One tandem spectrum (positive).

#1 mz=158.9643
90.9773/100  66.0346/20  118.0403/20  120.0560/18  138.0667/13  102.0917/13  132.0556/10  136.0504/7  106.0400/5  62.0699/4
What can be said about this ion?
Likely inorganic or metal-containing ion. A better scan would help confirm this. Retention time: 3.6 min.

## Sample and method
Mass spectrometer: Q Exactive
Run type: blank
Method: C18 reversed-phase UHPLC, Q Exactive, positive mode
Title: Lab Serum Samples - No Phree Kit 020520
Keywords: mouse, serum
